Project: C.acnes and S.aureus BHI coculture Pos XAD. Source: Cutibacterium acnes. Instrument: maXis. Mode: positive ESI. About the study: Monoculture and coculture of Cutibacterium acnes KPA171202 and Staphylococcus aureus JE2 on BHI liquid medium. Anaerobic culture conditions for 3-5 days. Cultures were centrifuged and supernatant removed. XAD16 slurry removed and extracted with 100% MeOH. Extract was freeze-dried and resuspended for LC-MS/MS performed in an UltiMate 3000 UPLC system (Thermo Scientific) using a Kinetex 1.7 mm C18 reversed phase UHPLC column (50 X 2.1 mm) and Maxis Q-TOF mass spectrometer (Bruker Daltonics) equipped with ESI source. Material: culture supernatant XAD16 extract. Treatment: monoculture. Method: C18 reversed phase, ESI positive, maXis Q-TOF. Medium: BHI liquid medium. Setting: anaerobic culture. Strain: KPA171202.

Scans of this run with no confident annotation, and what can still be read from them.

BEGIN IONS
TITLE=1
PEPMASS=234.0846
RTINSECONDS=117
231.129 117
215.140 54
214.133 64
212.952 97
204.945 89
203.940 73
202.966 403
201.921 55
194.124 53
185.939 56
184.956 230
181.029 65
177.945 51
176.122 89
166.946 60
162.061 52
156.080 69
151.976 52
146.060 999 C9H8NO+ (loss of H5N2NaO2)
136.079 63
130.100 98
130.050 48 C5H8NO3+ (loss of C4H5N2Na)
129.100 164
128.052 184
122.078 72
121.081 56
121.040 51
120.083 152
116.071 57 C5H10NO2+ (loss of C4H3N2NaO)
115.090 85
113.072 56 C5H9N2O+ (loss of C4H4NNaO2)
112.086 121 C5H10N3+ (loss of C4H3NaO3)
110.073 200
106.055 61
103.050 67 C3H7N2O2+ (loss of C6H6NNaO)
103.026 52 C4H4N2Na+ (loss of C5H9NO3)
END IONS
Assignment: C9H13N3NaO3+; most likely C9H13N3O3 as [M+Na]+. No structure assigned. Likely class: Carboxylic acids and derivatives. Another ion of the same compound would help confirm this.

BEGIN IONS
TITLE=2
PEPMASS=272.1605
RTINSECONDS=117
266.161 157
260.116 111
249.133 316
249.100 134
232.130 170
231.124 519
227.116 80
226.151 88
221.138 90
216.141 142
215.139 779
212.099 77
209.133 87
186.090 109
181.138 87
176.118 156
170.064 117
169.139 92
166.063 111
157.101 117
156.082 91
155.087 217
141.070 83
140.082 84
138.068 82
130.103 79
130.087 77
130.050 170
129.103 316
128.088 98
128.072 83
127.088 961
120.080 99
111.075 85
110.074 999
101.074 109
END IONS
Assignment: C12H22N3O4+; most likely C12H21N3O4 as [M+H]+. No structure assigned. Much of the strong signal is not assigned to this ion.

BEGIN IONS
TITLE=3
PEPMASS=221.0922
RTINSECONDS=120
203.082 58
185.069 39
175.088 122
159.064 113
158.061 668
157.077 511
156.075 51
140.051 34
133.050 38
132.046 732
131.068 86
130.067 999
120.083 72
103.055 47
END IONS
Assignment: Best ion formula, uncertain: C11H13N2O3+. A better scan would help confirm this.

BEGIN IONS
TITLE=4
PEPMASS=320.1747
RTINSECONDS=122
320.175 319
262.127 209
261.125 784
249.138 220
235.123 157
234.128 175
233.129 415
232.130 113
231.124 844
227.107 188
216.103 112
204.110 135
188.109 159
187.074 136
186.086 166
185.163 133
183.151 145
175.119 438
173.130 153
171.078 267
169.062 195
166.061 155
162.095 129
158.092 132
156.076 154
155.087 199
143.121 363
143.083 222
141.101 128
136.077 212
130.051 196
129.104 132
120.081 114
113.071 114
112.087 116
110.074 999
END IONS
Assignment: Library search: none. No confident formula. Small ions: 156.076 C6H10N3O2+, 113.071 C5H9N2O+.

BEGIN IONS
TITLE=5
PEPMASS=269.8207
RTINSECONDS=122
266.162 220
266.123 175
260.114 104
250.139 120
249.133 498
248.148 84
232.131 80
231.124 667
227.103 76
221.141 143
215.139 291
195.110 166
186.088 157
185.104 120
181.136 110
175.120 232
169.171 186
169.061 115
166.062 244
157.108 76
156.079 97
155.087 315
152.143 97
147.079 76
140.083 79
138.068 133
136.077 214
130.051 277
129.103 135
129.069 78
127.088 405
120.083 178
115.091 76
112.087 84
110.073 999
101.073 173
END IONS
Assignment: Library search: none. No confident formula.

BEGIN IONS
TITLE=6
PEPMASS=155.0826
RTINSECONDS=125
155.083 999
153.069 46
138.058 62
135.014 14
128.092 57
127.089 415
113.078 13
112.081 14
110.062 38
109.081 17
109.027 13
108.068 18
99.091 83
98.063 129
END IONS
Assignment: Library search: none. No confident formula. Precursor loses CO to 127.089. Small ions: 99.091 C5H11N2+.

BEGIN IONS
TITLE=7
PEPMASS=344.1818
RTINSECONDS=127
245.134 31
244.130 246
230.119 32
229.119 105 C13H15N3O+•
228.106 48
227.103 546 C10H15N2O4+ (loss of C5H11NO2)
209.093 71
202.127 55
201.124 563 C9H17N2O3+ (loss of C6H9NO3)
188.111 109
187.108 999 C8H15N2O3+ (loss of C7H11NO3)
181.096 39
156.102 62 C8H14NO2+ (loss of C7H12N2O4)
155.083 293
129.102 114 C6H13N2O+
127.088 327
116.072 417
110.073 63
102.057 130
END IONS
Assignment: Best ion formula, uncertain: C15H26N3O6+.

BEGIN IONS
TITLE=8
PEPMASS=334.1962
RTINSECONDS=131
215.141 74
214.129 33
197.107 33
188.148 132
187.144 999 C9H19N2O2+ (loss of C5H9NO4)
185.094 40
175.116 32
169.135 37
143.120 83
142.124 184
130.049 31
129.104 32
120.067 38
110.074 46
101.073 97
END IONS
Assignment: C14H28N3O6+; most likely C14H27N3O6 as [M+H]+. No structure assigned. A better scan would help confirm this.
